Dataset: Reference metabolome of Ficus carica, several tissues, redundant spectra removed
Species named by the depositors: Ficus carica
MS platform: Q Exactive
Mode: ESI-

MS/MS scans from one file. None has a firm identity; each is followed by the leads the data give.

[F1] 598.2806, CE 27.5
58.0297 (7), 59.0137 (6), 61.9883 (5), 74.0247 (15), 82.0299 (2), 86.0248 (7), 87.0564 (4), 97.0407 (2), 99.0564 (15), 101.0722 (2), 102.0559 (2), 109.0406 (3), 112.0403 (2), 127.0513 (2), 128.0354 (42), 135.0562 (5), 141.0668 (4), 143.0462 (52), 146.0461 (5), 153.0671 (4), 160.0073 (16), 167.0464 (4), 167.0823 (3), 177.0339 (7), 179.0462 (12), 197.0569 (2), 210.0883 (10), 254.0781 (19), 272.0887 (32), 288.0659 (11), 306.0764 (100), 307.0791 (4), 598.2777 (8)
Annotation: C28H44N3O9S-; most likely C28H45N3O9S as [M-H]-. No structure assigned. Likely class: Carboxylic acids and derivatives. (p = 0.71).
Annotated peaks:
  598.2777 C28H44N3O9S- (precursor)
  306.0764 C10H16N3O6S-
  288.0659 C10H14N3O5S-
  272.0887 C10H14N3O6-
  254.0781 C10H12N3O5-
  210.0883 C9H12N3O3-
  179.0462 C8H7N2O3-
  177.0339 C5H9N2O3S-
  160.0073 C5H6NO3S-
  146.0461 C5H8NO4-
  143.0462 C5H7N2O3-
  135.0562 C7H7N2O-
  128.0354 C5H6NO3-
  99.0564 C4H7N2O-
  86.0248 C3H4NO2-
  74.0247 C2H4NO2-
  59.0137 C2H3O2-
  58.0297 C2H4NO-

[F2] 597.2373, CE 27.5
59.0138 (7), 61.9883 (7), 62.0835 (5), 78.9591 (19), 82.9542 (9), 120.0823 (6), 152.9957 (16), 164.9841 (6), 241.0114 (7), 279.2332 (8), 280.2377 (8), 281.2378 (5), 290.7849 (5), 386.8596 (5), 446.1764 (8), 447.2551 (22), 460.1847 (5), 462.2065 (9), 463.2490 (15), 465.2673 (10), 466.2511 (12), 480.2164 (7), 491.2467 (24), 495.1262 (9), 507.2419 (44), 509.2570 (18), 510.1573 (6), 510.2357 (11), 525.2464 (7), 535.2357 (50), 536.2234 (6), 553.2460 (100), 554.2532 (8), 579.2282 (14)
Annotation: Losses from the precursor: H2O to 579.2282. Fragments with one fitting formula: 120.0823 C8H10N-, 59.0138 C2H3O2-.

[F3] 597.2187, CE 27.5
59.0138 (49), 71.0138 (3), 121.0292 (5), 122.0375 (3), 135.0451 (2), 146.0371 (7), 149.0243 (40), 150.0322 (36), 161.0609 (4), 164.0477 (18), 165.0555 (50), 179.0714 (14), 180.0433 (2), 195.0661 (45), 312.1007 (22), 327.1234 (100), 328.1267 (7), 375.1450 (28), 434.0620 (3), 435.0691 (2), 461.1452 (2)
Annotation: Tentatively Citrusin A, COc1cc(C=CCO)ccc1OC(CO)C(O)c1ccc(OC2OC(CO)C(O)C(O)C2O)c(OC)c1 or a related isomer (C26H34O12, [M+CH3COO]-). Likely class: Lignan glycosides. (p = 0.53).
Ranked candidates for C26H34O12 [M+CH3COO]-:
  0.53 Citrusin A, COc1cc(C=CCO)ccc1OC(CO)C(O)c1ccc(OC2OC(CO)C(O)C(O)C2O)c(OC)c1
  0.08 COc1ccc(C=CCO)cc1OC(CO)C(O)c1ccc(OC2OC(CO)C(O)C(O)C2O)c(OC)c1
  0.03 COc1cc(C(O)C(CO)Oc2ccc(C=CCOC3OC(CO)C(O)C(O)C3O)cc2OC)ccc1O
  0.36 none of these
Annotated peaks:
  375.1450 C20H23O7-
  327.1234 C19H19O5-
  312.1007 C18H16O5-•
  195.0661 C10H11O4-
  179.0714 C10H11O3-
  165.0555 C9H9O3-
  164.0477 C9H8O3-•
  150.0322 C8H6O3-•
  149.0243 C8H5O3-
  121.0292 C7H5O2-
  59.0138 C2H3O2-

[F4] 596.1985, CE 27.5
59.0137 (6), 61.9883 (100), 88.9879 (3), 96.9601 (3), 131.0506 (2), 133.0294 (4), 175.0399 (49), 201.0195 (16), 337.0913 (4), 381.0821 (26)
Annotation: Best ion formula, uncertain: C27H34NO14-. (p = 0.77).
Annotated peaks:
  175.0399 C10H7O3-
  59.0137 C2H3O2-

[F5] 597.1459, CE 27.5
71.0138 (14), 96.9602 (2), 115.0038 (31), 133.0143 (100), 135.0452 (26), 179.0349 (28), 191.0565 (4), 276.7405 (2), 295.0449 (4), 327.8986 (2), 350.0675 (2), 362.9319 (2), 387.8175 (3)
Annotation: Best ion formula, uncertain: C26H29O16-. (p = 0.78).
Annotated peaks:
  179.0349 C9H7O4-
  135.0452 C8H7O2-
  133.0143 C4H5O5-
  115.0038 C4H3O4-
  71.0138 C3H3O2-

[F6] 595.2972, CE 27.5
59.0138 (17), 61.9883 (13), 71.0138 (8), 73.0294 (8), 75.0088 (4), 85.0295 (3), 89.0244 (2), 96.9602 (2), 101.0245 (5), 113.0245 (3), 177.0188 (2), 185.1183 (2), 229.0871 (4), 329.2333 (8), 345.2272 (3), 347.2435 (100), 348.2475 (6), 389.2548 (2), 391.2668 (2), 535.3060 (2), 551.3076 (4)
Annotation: Best ion formula, uncertain: C27H47O14-. (p = 0.83).
Annotated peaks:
  347.2435 C18H35O6-
  329.2333 C18H33O5-
  229.0871 C14H13O3-
  101.0245 C4H5O3-
  73.0294 C3H5O2-
  71.0138 C3H3O2-
  59.0138 C2H3O2-

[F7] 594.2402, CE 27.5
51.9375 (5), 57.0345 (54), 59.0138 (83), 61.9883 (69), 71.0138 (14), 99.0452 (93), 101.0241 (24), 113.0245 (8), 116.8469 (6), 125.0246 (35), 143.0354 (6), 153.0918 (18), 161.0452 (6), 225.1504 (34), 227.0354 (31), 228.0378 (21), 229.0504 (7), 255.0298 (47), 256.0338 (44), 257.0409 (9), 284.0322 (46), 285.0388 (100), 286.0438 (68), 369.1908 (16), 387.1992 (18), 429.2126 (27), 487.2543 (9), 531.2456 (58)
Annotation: Fragments with one fitting formula: 143.0354 C6H7O4-, 125.0246 C6H5O3-, 113.0245 C5H5O3-, 101.0241 C4H5O3-, 99.0452 C5H7O2-, 71.0138 C3H3O2-, 59.0138 C2H3O2-, 57.0345 C3H5O-.

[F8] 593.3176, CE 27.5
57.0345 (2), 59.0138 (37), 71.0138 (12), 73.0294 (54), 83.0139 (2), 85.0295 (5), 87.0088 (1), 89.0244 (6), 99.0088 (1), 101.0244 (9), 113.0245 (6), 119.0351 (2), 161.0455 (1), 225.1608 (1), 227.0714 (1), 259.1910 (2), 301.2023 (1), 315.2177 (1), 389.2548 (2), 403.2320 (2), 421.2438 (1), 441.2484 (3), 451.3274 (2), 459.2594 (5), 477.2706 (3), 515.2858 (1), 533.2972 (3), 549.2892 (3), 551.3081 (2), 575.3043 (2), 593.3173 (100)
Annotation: Best ion formula, uncertain: C28H49O13-. (p = 0.84).
Annotated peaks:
  593.3173 C28H49O13- (precursor)
  533.2972 C26H45O11- loss of C2H4O2
  477.2706 C23H41O10- loss of C5H8O3
  459.2594 C23H39O9- loss of C5H10O4
  259.1910 C14H27O4-
  113.0245 C5H5O3-
  101.0244 C4H5O3-
  89.0244 C3H5O3-
  85.0295 C4H5O2-
  73.0294 C3H5O2-
  71.0138 C3H3O2-
  59.0138 C2H3O2-

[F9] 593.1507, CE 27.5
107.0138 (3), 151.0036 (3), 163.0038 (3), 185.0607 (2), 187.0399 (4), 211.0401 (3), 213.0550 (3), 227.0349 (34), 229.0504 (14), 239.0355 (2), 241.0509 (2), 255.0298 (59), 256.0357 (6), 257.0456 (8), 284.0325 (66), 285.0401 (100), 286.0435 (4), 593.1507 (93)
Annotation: Tentatively kaempferol-3-O-rutinoside, CC1OC(OCC2OC(Oc3c(-c4ccc(O)cc4)oc4cc(O)cc(O)c4c3=O)C(O)C(O)C2O)C(O)C(O)C1O or a related isomer (C27H30O15, [M-H]-). Likely class: Flavonoids. (p = 0.67).
Ranked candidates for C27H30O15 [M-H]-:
  0.67 kaempferol-3-O-rutinoside, CC1OC(OCC2OC(Oc3c(-c4ccc(O)cc4)oc4cc(O)cc(O)c4c3=O)C(O)C(O)C2O)C(O)C(O)C1O
  0.03 Kaempferol-3-O-glucoside-3''-rhamnoside, CC1OC(OC2C(O)C(CO)OC(Oc3c(-c4ccc(O)cc4)oc4cc(O)cc(O)c4c3=O)C2O)C(O)C(O)C1O
  0.03 Kaempferol-7-O-neohesperidoside, CC1OC(OC2C(Oc3c(-c4ccc(O)cc4)oc4cc(O)cc(O)c4c3=O)OC(CO)C(O)C2O)C(O)C(O)C1O
  0.27 none of these
Annotated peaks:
  593.1507 C27H29O15- (precursor)
  285.0401 C15H9O6-
  284.0325 C15H8O6-•
  257.0456 C14H9O5-
  229.0504 C13H9O4-
  227.0349 C13H7O4-

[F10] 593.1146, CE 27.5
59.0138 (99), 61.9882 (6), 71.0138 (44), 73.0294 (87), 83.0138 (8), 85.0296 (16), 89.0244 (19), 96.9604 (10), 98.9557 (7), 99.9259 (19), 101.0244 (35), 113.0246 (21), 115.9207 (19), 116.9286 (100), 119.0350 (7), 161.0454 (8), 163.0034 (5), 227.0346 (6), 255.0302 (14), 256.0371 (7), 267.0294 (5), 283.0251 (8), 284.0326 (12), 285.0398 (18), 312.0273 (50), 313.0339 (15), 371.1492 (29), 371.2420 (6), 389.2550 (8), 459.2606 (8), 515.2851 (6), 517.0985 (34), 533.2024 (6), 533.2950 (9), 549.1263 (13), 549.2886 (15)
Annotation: Best ion formula, uncertain: C26H25O16-. (p = 0.61).
Annotated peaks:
  549.1263 C25H25O14- loss of CO2
  517.0985 C24H21O13- loss of C2H4O3
  284.0326 C15H8O6-•
  227.0346 C13H7O4-
  161.0454 C6H9O5-
  119.0350 C4H7O4-
  113.0246 C5H5O3-
  101.0244 C4H5O3-
  89.0244 C3H5O3-
  85.0296 C4H5O2-
  83.0138 C4H3O2-
  73.0294 C3H5O2-
  71.0138 C3H3O2-
  59.0138 C2H3O2-

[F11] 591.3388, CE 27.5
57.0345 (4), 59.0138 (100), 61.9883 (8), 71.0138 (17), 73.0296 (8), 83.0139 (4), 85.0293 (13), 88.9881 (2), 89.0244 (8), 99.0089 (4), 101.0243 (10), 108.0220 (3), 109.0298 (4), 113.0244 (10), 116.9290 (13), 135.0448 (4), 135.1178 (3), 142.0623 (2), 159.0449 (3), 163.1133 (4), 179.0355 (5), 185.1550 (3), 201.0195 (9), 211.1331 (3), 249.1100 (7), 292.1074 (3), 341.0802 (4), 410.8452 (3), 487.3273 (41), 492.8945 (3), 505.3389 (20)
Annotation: C29H51O12-; most likely C29H52O12 as [M-H]-. No structure assigned. (p = 0.87).
Annotated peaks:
  505.3389 C26H49O9- loss of C3H2O3
  487.3273 C26H47O8- loss of C3H4O4
  179.0355 C9H7O4-
  113.0244 C5H5O3-
  109.0298 C6H5O2-
  101.0243 C4H5O3-
  89.0244 C3H5O3-
  85.0293 C4H5O2-
  83.0139 C4H3O2-
  73.0296 C3H5O2-
  71.0138 C3H3O2-
  59.0138 C2H3O2-
  57.0345 C3H5O-

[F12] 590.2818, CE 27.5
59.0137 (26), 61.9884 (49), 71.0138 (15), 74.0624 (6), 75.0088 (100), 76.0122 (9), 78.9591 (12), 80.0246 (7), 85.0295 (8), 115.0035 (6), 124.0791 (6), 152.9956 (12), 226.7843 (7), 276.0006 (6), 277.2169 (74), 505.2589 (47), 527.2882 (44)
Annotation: Best ion formula, uncertain: C27H44NO13-. (p = 0.51).
Annotated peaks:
  277.2169 C18H29O2-
  276.0006 C8H6NO10-
  115.0035 C4H3O4-
  85.0295 C4H5O2-
  75.0088 C2H3O3-
  71.0138 C3H3O2-
  59.0137 C2H3O2-

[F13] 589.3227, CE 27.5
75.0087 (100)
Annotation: Best ion formula, uncertain: C29H49O12-. (p = 0.57).
Annotated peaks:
  75.0087 C2H3O3-

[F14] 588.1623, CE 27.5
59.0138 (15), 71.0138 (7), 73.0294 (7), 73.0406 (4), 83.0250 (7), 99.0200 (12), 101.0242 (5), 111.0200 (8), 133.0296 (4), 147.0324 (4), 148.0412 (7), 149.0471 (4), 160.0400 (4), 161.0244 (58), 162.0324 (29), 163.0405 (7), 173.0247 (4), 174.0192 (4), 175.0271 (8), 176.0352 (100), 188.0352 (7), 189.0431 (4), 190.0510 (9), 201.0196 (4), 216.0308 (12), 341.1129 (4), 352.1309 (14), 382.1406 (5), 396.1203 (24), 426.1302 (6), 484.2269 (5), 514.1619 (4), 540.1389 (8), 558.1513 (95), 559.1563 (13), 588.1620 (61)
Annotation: Losses from the precursor: CH2O to 558.1513. Tentative formulas, best first: C30H26N3O10-, score 0.63. Top candidate: [M-H]- of C30H27N3O10. If C30H26N3O10-: main product ions: 558.1513 C29H24N3O9-, 514.1619 C28H24N3O7-, 426.1302 C21H20N3O7-, 396.1203 C20H18N3O6-, 382.1406 C20H20N3O5-, 352.1309 C19H18N3O4-, 216.0308 C11H6NO4-, 190.0510 C10H8NO3-, 188.0352 C10H6NO3-, 176.0352 C9H6NO3-, 163.0405 C9H7O3-, 161.0244 C9H5O3-, 148.0412 C8H6NO2-, 111.0200 C4H3N2O2-, 101.0242 C4H5O3-, 99.0200 C3H3N2O2-, 83.0250 C3H3N2O-, 73.0406 C2H5N2O-, 73.0294 C3H5O2-, 71.0138 C3H3O2-, 59.0138 C2H3O2-.

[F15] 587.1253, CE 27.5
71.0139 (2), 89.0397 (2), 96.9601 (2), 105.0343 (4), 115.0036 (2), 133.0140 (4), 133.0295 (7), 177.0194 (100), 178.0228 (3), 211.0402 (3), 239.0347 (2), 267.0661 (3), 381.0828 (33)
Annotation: C24H27O17-; most likely C24H28O17 as [M-H]-. No structure assigned. (p = 0.77).
Annotated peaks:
  381.0828 C17H17O10-
  177.0194 C9H5O4-
  133.0295 C8H5O2-

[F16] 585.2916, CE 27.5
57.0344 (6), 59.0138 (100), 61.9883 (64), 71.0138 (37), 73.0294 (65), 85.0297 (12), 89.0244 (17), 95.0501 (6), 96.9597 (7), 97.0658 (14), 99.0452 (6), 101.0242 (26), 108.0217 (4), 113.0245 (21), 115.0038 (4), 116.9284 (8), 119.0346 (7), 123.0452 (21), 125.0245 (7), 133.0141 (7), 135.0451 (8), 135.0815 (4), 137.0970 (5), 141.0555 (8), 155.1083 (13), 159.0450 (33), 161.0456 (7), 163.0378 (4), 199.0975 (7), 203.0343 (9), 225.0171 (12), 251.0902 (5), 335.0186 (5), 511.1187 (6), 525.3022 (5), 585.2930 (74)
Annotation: Best ion formula, uncertain: C29H45O12-. (p = 0.81).
Annotated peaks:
  585.2930 C29H45O12- (precursor)
  199.0975 C10H15O4-
  161.0456 C6H9O5-
  159.0450 C10H7O2-
  155.1083 C9H15O2-
  141.0555 C7H9O3-
  137.0970 C9H13O-
  135.0451 C8H7O2-
  133.0141 C4H5O5-
  125.0245 C6H5O3-
  123.0452 C7H7O2-
  119.0346 C4H7O4-
  115.0038 C4H3O4-
  113.0245 C5H5O3-
  101.0242 C4H5O3-
  99.0452 C5H7O2-
  97.0658 C6H9O-
  95.0501 C6H7O-
  89.0244 C3H5O3-
  85.0297 C4H5O2-
  73.0294 C3H5O2-
  71.0138 C3H3O2-
  59.0138 C2H3O2-
  57.0344 C3H5O-
